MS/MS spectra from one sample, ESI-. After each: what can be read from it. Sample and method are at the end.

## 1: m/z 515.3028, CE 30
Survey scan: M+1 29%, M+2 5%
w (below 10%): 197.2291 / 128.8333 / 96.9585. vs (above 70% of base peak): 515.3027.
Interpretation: Ion C27H47O7S-, likely [M-H]- of C27H48O7S; structure open. Eluted at 174 s.

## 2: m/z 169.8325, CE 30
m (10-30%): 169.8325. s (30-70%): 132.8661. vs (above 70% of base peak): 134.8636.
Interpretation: Likely inorganic or metal-containing ion. A better scan would help confirm this. Eluted at 175 s.

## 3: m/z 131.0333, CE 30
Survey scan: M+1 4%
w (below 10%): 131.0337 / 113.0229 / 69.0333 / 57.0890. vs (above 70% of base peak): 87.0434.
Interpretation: Tentatively Glutaric acid, O=C(O)CCCC(=O)O (C5H8O4, [M-H]-). Eluted at 178 s.
Ranked candidates for C5H8O4 [M-H]-: Glutaric acid, O=C(O)CCCC(=O)O: 0.65 | Methylsuccinic acid, CC(CC(=O)O)C(=O)O: 0.04 | 2-hydroxy-2-methyl-3-oxobutanoic acid, CC(=O)C(C)(O)C(=O)O: 0.03 | not listed: 0.28
Peaks: 131.0337 C5H7O4- precursor | 113.0229 C5H5O3- | 87.0434 C4H7O2- | 69.0333 C4H5O-

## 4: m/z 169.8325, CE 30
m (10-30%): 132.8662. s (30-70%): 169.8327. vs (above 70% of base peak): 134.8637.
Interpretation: Likely inorganic or metal-containing ion. A better scan would help confirm this. Eluted at 178 s.

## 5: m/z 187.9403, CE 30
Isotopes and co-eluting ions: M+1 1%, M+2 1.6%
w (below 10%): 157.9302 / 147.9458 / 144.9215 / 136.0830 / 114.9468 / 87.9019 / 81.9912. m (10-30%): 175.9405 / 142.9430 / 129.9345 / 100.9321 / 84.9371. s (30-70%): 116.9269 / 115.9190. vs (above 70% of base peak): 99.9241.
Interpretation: Likely inorganic or metal-containing ion. Eluted at 179 s.

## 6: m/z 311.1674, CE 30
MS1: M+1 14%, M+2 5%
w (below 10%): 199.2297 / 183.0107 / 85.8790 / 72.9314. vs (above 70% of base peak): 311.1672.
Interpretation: Tentative composition C17H27O3S-. Eluted at 179 s.

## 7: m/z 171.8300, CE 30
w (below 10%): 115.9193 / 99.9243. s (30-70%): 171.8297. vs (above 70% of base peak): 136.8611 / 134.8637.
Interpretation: Likely inorganic or metal-containing ion. A better scan would help confirm this. Eluted at 180 s.

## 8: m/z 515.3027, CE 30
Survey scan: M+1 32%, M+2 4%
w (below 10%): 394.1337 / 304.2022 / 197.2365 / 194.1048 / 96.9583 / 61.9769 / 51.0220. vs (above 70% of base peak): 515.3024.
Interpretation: Composition C27H47O7S-; not identified further. A better scan would help confirm this. Eluted at 181 s.

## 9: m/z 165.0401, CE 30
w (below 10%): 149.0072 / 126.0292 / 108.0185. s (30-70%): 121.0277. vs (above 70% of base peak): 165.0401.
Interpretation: Ion C6H5N4O2-, likely [M-H]- of C6H6N4O2; structure open. A better scan would help confirm this. The spectrum may be mixed. Eluted at 181 s.
Ranked candidates for C6H6N4O2 [M-H]-: 7-methylxanthine, Cn1cnc2nc(O)nc(O)c21: 0.22 | 3-Methylxanthine, Cn1c(=O)[nH]c(=O)c2[nH]cnc21: 0.03 | not listed: 0.75
Peaks: 165.0401 C6H5N4O2- precursor | 126.0292 C4H4N3O2- | 121.0277 C5H3N3O-• | 108.0185 C4H2N3O-

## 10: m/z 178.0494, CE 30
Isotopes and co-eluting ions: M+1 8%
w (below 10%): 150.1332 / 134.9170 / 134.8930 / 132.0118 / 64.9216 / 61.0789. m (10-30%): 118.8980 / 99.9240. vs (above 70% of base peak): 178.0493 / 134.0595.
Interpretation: Ion C9H8NO3-, likely [M-H]- of C9H9NO3; structure open. A better scan would help confirm this. Eluted at 182 s.
Ranked candidates for C9H9NO3 [M-H]-: Hippuric acid, O=C(O)CNC(=O)c1ccccc1: 0.13 | 4-Acetamidobenzoic acid, CC(=O)Nc1ccc(C(=O)O)cc1: 0.09 | not listed: 0.78
Peaks: 178.0493 C9H8NO3- precursor | 134.0595 C8H8NO-

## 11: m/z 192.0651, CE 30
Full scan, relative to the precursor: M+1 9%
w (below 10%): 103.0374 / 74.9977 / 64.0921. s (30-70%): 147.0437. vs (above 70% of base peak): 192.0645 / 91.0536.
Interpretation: Ion C10H10NO3-, likely [M-H]- of C10H11NO3; structure open. Eluted at 182 s.
Ranked candidates for C10H11NO3 [M-H]-: N-Formyl-phenylalanine, O=CNC(Cc1ccccc1)C(=O)O: 0.41 | 4-Methylhippuric acid, Cc1ccc(C(=O)NCC(=O)O)cc1: 0.13 | 3-Methylhippuric acid, Cc1cccc(C(=O)NCC(=O)O)c1: 0.11 | not listed: 0.35
Peaks: 192.0645 C10H10NO3- precursor | 147.0437 C9H7O2- | 91.0536 C7H7-

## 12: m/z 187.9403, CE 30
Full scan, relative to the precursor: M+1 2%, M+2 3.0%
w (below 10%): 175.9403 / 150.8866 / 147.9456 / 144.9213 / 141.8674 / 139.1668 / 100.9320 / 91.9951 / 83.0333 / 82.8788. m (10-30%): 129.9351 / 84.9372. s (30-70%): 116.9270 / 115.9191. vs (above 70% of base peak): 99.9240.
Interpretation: Likely inorganic or metal-containing ion. Eluted at 182 s.

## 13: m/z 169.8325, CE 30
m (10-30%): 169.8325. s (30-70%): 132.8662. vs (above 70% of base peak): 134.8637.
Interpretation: Likely inorganic or metal-containing ion. A better scan would help confirm this. Eluted at 185 s.

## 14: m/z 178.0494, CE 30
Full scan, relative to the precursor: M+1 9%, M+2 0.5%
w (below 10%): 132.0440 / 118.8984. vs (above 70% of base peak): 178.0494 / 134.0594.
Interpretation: [M-H]- of C9H9NO3, probably Hippuric acid, O=C(O)CNC(=O)c1ccccc1. Eluted at 185 s.
Ranked candidates for C9H9NO3 [M-H]-: Hippuric acid, O=C(O)CNC(=O)c1ccccc1: 0.85 | not listed: 0.15
Peaks: 178.0494 C9H8NO3- precursor | 134.0594 C8H8NO-

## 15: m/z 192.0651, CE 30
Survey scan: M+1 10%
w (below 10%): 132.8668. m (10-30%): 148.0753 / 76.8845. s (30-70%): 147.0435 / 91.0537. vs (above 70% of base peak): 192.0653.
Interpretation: [M-H]- of C10H11NO3, probably N-Formyl-phenylalanine, O=CNC(Cc1ccccc1)C(=O)O. Eluted at 185 s.
Ranked candidates for C10H11NO3 [M-H]-: N-Formyl-phenylalanine, O=CNC(Cc1ccccc1)C(=O)O: 0.78 | not listed: 0.22
Peaks: 192.0653 C10H10NO3- precursor | 148.0753 C9H10NO- | 147.0435 C9H7O2- | 91.0537 C7H7- (piece *Cc1ccccc1)

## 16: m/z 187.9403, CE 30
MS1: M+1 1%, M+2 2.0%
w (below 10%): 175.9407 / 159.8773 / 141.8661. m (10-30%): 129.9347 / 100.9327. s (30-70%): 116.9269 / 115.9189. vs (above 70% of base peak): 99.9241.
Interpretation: Likely inorganic or metal-containing ion. Eluted at 186 s.

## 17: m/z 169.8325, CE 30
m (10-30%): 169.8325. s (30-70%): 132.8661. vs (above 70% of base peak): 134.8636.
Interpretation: Likely inorganic or metal-containing ion. A better scan would help confirm this. Eluted at 188 s.

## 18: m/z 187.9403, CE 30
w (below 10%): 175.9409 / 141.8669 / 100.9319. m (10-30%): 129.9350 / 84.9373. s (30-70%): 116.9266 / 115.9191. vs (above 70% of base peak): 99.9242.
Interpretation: Likely inorganic or metal-containing ion. Eluted at 188 s.

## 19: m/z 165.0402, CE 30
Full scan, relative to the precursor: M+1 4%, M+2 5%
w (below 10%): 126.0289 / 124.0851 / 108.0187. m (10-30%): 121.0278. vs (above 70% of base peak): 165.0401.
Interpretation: Ion C6H5N4O2-, likely [M-H]- of C6H6N4O2; structure open. A better scan would help confirm this. Eluted at 189 s.
Ranked candidates for C6H6N4O2 [M-H]-: 7-methylxanthine, Cn1cnc2nc(O)nc(O)c21: 0.22 | 3-Methylxanthine, Cn1c(=O)[nH]c(=O)c2[nH]cnc21: 0.03 | not listed: 0.75
Peaks: 165.0401 C6H5N4O2- precursor | 126.0289 C4H4N3O2- | 121.0278 C5H3N3O-• | 108.0187 C4H2N3O-

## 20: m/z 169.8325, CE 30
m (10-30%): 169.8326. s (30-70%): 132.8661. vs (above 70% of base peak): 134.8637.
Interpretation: Likely inorganic or metal-containing ion. A better scan would help confirm this. Eluted at 191 s.

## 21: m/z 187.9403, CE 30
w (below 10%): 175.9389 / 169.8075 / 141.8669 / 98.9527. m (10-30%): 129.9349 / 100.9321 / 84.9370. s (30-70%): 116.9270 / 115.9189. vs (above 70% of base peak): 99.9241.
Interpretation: Likely inorganic or metal-containing ion. Eluted at 192 s.

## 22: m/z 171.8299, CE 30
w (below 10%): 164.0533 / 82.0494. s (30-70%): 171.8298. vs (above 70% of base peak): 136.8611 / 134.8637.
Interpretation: Likely inorganic or metal-containing ion. Eluted at 193 s.

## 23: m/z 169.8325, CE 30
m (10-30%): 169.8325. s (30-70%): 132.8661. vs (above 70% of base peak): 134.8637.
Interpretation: Likely inorganic or metal-containing ion. A better scan would help confirm this. Eluted at 194 s.

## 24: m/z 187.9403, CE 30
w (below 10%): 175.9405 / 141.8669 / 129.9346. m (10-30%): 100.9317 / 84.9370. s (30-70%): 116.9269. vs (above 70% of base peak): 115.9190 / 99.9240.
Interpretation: Likely inorganic or metal-containing ion. Eluted at 195 s.

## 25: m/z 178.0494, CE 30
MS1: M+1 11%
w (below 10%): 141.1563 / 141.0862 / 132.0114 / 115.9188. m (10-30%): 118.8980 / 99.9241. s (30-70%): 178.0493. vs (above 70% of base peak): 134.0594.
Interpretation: Ion C9H8NO3-, likely [M-H]- of C9H9NO3; structure open. A better scan would help confirm this. Eluted at 196 s.
Ranked candidates for C9H9NO3 [M-H]-: Hippuric acid, O=C(O)CNC(=O)c1ccccc1: 0.13 | 4-Acetamidobenzoic acid, CC(=O)Nc1ccc(C(=O)O)cc1: 0.09 | not listed: 0.78
Peaks: 178.0493 C9H8NO3- precursor | 134.0594 C8H8NO-

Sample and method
Species: Homo sapiens
Mass spectrometer: Thermo Q Exactive Plus Orbitrap
Preparation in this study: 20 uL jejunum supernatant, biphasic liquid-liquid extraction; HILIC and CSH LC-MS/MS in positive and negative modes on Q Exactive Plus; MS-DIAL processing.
Time: time point 3
Method: HILIC, negative mode
Material: jejunum lumen supernatant
This injection: factor: Time point 3
Project: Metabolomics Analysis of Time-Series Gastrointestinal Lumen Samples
